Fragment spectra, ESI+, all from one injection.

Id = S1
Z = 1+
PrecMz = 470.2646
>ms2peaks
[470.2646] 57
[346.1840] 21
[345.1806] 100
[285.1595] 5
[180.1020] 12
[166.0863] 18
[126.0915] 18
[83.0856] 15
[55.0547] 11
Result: Ion formula probably C26H36N3O5+. May be an in-source fragment. Estimated probability 0.89. RT = 3.3 min.
Fragment ions: 470.2646 = precursor; 345.1806 = C19H25N2O4+; 285.1595 = C17H21N2O2+; 180.1020 = C10H14NO2+; 166.0863 = C9H12NO2+; 126.0915 = C7H12NO+; 83.0856 = C6H11+; 55.0547 = C4H7+

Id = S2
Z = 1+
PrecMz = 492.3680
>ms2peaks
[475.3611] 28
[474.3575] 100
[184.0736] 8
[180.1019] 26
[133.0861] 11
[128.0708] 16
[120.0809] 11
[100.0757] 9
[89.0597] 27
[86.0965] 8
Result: Ion formula probably C29H50NO5+. Estimated probability 0.82. RT = 3.3 min.
Fragment ions: 474.3575 = C29H48NO4+ loss of H2O; 180.1019 = C10H14NO2+; 128.0708 = C6H10NO2+; 120.0809 = C8H10N+; 100.0757 = C5H10NO+; 86.0965 = C5H12N+

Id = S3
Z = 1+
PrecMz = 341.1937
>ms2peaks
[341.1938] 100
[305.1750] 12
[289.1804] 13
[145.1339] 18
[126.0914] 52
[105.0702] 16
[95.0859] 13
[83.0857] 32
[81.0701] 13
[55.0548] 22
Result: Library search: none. Formula: undetermined. Small ions: 145.1339 C7H17N2O+, 126.0914 C7H12NO+, 105.0702 C8H9+, 95.0859 C7H11+, 83.0857 C6H11+, 81.0701 C6H9+, 55.0548 C4H7+. RT = 3.4 min

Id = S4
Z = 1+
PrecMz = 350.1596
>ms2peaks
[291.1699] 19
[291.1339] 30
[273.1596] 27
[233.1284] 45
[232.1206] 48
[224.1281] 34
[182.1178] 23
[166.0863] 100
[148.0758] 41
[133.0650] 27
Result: Ion formula probably C18H24NO6+. Estimated probability 0.81. RT = 3.4 min.
Fragment ions: 224.1281 = C12H18NO3+; 182.1178 = C10H16NO2+; 166.0863 = C9H12NO2+; 148.0758 = C9H10NO+; 133.0650 = C9H9O+

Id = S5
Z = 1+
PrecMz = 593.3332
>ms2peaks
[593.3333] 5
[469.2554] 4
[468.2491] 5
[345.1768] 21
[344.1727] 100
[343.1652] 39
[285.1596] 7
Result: Ion C33H45N4O6+, likely [M+H]+ of C33H44N4O6; structure open. Estimated probability 0.74. RT = 3.4 min.
Candidates for C33H44N4O6 [M+H]+, with the chance of each: CCC1=C(C)C(Cc2[nH]c(C=C3N=C(CC4NC(=O)C(C)C4CC)C(C)=C3CCC(=O)O)c(CCC(=O)O)c2C)NC1=O (in silico) 0.16; other 0.84
Fragment ions: 593.3333 = precursor; 468.2491 = C26H34N3O5+; 344.1727 = C19H24N2O4+•; 343.1652 = C19H23N2O4+; 285.1596 = C17H21N2O2+

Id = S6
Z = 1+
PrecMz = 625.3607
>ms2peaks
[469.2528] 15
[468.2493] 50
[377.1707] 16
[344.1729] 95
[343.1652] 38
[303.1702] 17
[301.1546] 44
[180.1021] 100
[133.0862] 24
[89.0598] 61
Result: Ion formula probably C34H49N4O7+. A better scan would help confirm this. Estimated probability 0.76. RT = 3.4 min.
Fragment ions: 468.2493 = C26H34N3O5+; 377.1707 = C19H25N2O6+; 344.1729 = C19H24N2O4+•; 343.1652 = C19H23N2O4+; 303.1702 = C17H23N2O3+; 301.1546 = C17H21N2O3+; 180.1021 = C10H14NO2+

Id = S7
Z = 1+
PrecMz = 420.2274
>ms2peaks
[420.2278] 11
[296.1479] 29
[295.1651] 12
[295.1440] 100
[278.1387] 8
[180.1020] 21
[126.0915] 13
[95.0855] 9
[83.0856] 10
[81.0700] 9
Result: Ion formula probably C25H30N3O3+. A better scan would help confirm this. Estimated probability 0.68. RT = 3.4 min.
Fragment ions: 420.2278 = precursor; 295.1440 = C18H19N2O2+; 180.1020 = C10H14NO2+; 126.0915 = C7H12NO+; 95.0855 = C7H11+; 83.0856 = C6H11+; 81.0700 = C6H9+

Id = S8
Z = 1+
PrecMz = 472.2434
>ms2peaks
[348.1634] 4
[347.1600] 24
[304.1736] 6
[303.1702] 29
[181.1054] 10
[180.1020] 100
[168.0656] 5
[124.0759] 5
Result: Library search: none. Tentative formulas, best first: C25H34N3O6+ 0.09. Small ions: 124.0759 C7H10NO+. RT = 3.4 min

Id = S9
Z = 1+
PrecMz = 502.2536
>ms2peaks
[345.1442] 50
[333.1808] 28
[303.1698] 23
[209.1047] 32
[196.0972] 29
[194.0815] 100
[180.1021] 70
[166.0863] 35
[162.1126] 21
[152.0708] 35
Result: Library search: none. Tentative formulas, best first: C22H42NNaO8P+ 0.20. Small ions: 162.1126 C7H16NO3+, 152.0708 C8H10NO2+. RT = 3.4 min

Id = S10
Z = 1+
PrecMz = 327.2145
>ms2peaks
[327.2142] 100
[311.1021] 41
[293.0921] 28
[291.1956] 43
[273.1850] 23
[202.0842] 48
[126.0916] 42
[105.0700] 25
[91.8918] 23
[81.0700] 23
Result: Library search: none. Formula: undetermined. Small ions: 126.0916 C7H12NO+, 105.0700 C8H9+, 81.0700 C6H9+. RT = 3.4 min

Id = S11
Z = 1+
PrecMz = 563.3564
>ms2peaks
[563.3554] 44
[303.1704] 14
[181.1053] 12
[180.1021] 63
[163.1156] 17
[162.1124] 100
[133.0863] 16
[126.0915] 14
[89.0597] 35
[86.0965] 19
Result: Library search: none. Formula: undetermined. Small ions: 162.1124 C7H16NO3+, 133.0863 C6H13O3+, 126.0915 C7H12NO+, 89.0597 C4H9O2+, 86.0965 C5H12N+. Commonly read as 133.0863 (polyethylene glycol unit), 89.0597 (polyethylene glycol unit), 86.0965 (leucine or isoleucine immonium), though other structures fit. RT = 3.5 min

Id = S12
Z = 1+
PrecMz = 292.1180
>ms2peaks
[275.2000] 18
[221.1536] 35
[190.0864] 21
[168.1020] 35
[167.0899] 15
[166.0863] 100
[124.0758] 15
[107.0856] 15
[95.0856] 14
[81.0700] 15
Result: Ion formula probably C15H18NO5+. Estimated probability 0.88. RT = 3.5 min.
Fragment ions: 190.0864 = C11H12NO2+; 168.1020 = C9H14NO2+; 166.0863 = C9H12NO2+; 124.0758 = C7H10NO+; 107.0856 = C8H11+; 95.0856 = C7H11+; 81.0700 = C6H9+

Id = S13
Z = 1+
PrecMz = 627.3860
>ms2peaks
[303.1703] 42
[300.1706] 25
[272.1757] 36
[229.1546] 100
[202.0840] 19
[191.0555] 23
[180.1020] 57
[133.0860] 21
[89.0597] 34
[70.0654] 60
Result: Ion C33H51N6O6+, likely [M+H]+ of C33H50N6O6; structure open. Estimated probability 0.90. RT = 3.5 min.
Fragment ions: 303.1703 = C17H23N2O3+; 300.1706 = C17H22N3O2+; 272.1757 = C16H22N3O+; 229.1546 = C11H21N2O3+; 180.1020 = C10H14NO2+; 70.0654 = C4H8N+

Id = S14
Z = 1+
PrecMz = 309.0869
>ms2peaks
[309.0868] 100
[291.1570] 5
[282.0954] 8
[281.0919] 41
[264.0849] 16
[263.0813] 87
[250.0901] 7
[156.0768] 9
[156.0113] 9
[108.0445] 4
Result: Likely Flazin, O=C(O)c1cc2c([nH]c3ccccc32)c(-c2ccc(CO)o2)n1 (C17H12N2O4, [M+H]+). Likely class: Harmala alkaloids. Estimated probability 0.78. RT = 3.5 min.
Candidates for C17H12N2O4 [M+H]+, with the chance of each: Flazin, O=C(O)c1cc2c([nH]c3ccccc32)c(-c2ccc(CO)o2)n1 0.78; other 0.22
Fragment ions: 309.0868 = precursor; 281.0919 = C16H13N2O3+ loss of CO; 263.0813 = C16H11N2O2+ loss of CH2O2; 108.0445 = C6H6NO+

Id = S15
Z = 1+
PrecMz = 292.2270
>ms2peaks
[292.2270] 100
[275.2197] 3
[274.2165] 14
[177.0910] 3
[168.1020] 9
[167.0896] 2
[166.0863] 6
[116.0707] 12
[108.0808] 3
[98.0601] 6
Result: Ion formula C18H30NO2+; adduct and structure open. A better scan would help confirm this. Estimated probability 0.94. RT = 3.5 min.
Fragment ions: 292.2270 = precursor; 274.2165 = C18H28NO+ loss of H2O; 177.0910 = C11H13O2+; 168.1020 = C9H14NO2+; 166.0863 = C9H12NO2+; 116.0707 = C5H10NO2+; 108.0808 = C7H10N+; 98.0601 = C5H8NO+

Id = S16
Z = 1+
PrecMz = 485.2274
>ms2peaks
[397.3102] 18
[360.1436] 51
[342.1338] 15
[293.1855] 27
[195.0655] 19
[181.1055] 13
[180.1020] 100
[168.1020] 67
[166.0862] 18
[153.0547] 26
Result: Ion formula probably C26H33N2O7+. Estimated probability 0.58. RT = 3.5 min.
Fragment ions: 360.1436 = C19H22NO6+; 342.1338 = C19H20NO5+; 293.1855 = C16H25N2O3+; 195.0655 = C10H11O4+; 180.1020 = C10H14NO2+; 168.1020 = C9H14NO2+; 166.0862 = C9H12NO2+; 153.0547 = C8H9O3+

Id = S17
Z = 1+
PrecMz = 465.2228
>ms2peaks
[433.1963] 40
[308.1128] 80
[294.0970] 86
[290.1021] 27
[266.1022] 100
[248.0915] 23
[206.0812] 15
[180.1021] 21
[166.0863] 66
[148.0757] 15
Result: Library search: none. Tentative formulas, best first: C23H33N2O8+ 0.51. Under C23H33N2O8+: main product ions: 433.1963 C22H29N2O7+, 308.1128 C15H18NO6+, 294.0970 C14H16NO6+, 290.1021 C15H16NO5+, 266.1022 C13H16NO5+, 248.0915 C13H14NO4+, 206.0812 C11H12NO3+, 180.1021 C10H14NO2+, 166.0863 C9H12NO2+, 148.0757 C9H10NO+. Neutral losses: CH4O to 433.1963. RT = 3.5 min

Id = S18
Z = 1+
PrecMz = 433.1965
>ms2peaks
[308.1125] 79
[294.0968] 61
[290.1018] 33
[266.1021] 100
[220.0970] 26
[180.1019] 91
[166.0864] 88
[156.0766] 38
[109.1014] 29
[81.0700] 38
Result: Ion formula probably C22H29N2O7+. Estimated probability 0.58. RT = 3.5 min.
Fragment ions: 308.1125 = C15H18NO6+; 294.0968 = C14H16NO6+; 290.1018 = C15H16NO5+; 266.1021 = C13H16NO5+; 220.0970 = C12H14NO3+; 180.1019 = C10H14NO2+; 166.0864 = C9H12NO2+; 109.1014 = C8H13+; 81.0700 = C6H9+

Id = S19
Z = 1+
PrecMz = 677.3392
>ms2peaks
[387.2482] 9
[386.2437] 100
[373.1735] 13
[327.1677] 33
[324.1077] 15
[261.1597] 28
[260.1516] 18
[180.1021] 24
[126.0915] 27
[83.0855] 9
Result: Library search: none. Formula: undetermined. Small ions: 126.0915 C7H12NO+, 83.0855 C6H11+. RT = 3.5 min

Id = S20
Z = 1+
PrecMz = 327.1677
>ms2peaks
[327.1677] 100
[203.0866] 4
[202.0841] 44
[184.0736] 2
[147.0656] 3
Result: Ion formula probably C17H24N2NaO3+. Estimated probability 0.69. RT = 3.5 min.
Fragment ions: 327.1677 = precursor; 202.0841 = C10H13NNaO2+; 184.0736 = C10H11NNaO+

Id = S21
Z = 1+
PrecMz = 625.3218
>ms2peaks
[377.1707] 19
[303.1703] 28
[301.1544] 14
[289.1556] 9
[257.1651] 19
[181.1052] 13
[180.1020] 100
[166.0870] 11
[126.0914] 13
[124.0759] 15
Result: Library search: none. Formula: undetermined. Small ions: 126.0914 C7H12NO+, 124.0759 C7H10NO+. RT = 3.6 min

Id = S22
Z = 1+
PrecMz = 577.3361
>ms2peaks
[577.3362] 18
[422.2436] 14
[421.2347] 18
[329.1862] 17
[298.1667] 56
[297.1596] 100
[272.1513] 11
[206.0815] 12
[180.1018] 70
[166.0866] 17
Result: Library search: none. Formula: undetermined. Small ions: 166.0866 C9H12NO2+. RT = 3.6 min

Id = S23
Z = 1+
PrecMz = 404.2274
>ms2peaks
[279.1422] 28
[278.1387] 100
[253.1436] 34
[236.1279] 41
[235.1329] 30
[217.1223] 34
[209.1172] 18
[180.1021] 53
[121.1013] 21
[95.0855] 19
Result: Ion formula C19H34NO8+; adduct and structure open. A better scan would help confirm this. Estimated probability 0.94. RT = 3.6 min.
Fragment ions: 253.1436 = C14H21O4+; 217.1223 = C14H17O2+; 209.1172 = C12H17O3+; 180.1021 = C10H14NO2+; 121.1013 = C9H13+; 95.0855 = C7H11+

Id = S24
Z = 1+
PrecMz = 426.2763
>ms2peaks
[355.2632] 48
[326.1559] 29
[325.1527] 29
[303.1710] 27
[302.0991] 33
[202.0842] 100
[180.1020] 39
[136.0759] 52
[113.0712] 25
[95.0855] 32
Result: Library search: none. Formula: undetermined. Small ions: 136.0759 C8H10NO+, 113.0712 C5H9N2O+, 95.0855 C7H11+. Commonly read as 136.0759 (tyrosine immonium), though other structures fit. RT = 3.6 min

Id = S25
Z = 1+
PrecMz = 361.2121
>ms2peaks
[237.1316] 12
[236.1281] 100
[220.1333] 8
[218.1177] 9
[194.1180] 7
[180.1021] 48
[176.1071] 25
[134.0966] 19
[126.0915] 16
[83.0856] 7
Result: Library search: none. Tentative formulas, best first: C20H29N2O4+ 0.78. The first would be C20H28N2O4 as [M+H]+. Under C20H29N2O4+: peaks explained: 236.1281 C13H18NO3+, 220.1333 C13H18NO2+, 218.1177 C13H16NO2+, 194.1180 C11H16NO2+, 180.1021 C10H14NO2+, 176.1071 C11H14NO+, 134.0966 C9H12N+, 126.0915 C7H12NO+, 83.0856 C6H11+. RT = 3.6 min

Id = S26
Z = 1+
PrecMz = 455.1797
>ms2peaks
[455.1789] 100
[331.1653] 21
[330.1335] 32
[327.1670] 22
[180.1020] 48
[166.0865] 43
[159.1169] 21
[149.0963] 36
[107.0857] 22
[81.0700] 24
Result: Ion C22H28N2NaO7+, likely [M+Na]+ of C22H28N2O7; structure open. A better scan would help confirm this. Estimated probability 0.75. RT = 3.6 min.
Fragment ions: 455.1789 = precursor; 331.1653 = C18H23N2O4+; 330.1335 = C18H20NO5+; 327.1670 = C17H24N2NaO3+; 180.1020 = C10H14NO2+; 166.0865 = C9H12NO2+; 159.1169 = C12H15+; 149.0963 = C10H13O+; 107.0857 = C8H11+; 81.0700 = C6H9+

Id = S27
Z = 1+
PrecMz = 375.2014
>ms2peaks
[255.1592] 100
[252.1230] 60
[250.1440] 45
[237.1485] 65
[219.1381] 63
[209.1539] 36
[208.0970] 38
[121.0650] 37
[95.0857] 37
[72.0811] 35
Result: Ion C18H31O8+, likely [M+H]+ of C18H30O8; structure open. Estimated probability 0.77. RT = 3.6 min.
Fragment ions: 255.1592 = C14H23O4+; 237.1485 = C14H21O3+; 209.1539 = C13H21O2+; 121.0650 = C8H9O+; 95.0857 = C7H11+

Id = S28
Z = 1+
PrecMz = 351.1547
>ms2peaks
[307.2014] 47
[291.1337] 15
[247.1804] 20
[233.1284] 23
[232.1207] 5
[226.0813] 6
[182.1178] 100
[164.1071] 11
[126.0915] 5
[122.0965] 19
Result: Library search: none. Formula: undetermined. Neutral losses: C2H4O2 to 291.1337. Small ions: 164.1071 C10H14NO+, 126.0915 C7H12NO+, 122.0965 C8H12N+. RT = 3.6 min

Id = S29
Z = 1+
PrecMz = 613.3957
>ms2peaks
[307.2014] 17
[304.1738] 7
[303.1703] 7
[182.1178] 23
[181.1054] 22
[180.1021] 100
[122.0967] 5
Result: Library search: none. Tentative formulas, best first: C34H53N4O6+ 0.17. Small ions: 122.0967 C8H12N+. RT = 3.7 min

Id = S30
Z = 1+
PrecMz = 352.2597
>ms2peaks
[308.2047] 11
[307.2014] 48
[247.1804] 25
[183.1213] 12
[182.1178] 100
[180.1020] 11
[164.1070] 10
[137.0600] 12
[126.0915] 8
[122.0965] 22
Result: Ion formula probably C19H34N3O3+. Estimated probability 0.82. RT = 3.7 min.
Fragment ions: 307.2014 = C17H27N2O3+ loss of C2H7N; 247.1804 = C15H23N2O+; 182.1178 = C10H16NO2+; 180.1020 = C10H14NO2+; 164.1070 = C10H14NO+; 137.0600 = C8H9O2+; 126.0915 = C7H12NO+; 122.0965 = C8H12N+

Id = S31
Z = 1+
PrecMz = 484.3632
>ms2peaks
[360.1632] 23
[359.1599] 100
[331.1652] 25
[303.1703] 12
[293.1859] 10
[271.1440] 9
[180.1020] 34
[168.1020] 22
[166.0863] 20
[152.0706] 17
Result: Ion formula probably C27H50NO6+. Some main peaks are unassigned, so the spectrum may be mixed. RT = 3.7 min

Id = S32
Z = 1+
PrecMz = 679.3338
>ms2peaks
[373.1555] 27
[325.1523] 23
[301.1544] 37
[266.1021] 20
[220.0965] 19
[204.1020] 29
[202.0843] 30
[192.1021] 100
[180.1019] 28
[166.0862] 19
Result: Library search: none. Formula: undetermined. RT = 3.7 min

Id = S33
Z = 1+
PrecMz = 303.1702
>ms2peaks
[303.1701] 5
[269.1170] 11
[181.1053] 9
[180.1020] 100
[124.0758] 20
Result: Ion formula probably C17H23N2O3+. Estimated probability 0.53. RT = 3.7 min.
Fragment ions: 303.1701 = precursor; 180.1020 = C10H14NO2+; 124.0758 = C7H10NO+

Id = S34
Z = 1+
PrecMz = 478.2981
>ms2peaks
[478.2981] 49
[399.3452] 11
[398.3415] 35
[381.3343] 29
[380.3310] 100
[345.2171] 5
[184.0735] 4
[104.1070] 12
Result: Ion formula probably C27H44NO4S+. Estimated probability 0.63. RT = 3.7 min.
Fragment ions: 478.2981 = precursor; 398.3415 = C27H44NO+ loss of SO3; 380.3310 = C27H42N+ loss of H2O4S; 104.1070 = C5H14NO+

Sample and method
Organism: Homo sapiens
Mass spectrometer: Q Exactive
Preparation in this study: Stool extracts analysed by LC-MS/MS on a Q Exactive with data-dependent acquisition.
Study design: The design supports comparisons over treatment time and between disease groups.
Clinical group: Crohn's disease
Time: week 3
Material: feces
Project: Untargeted Metabolomics Samples UCSD
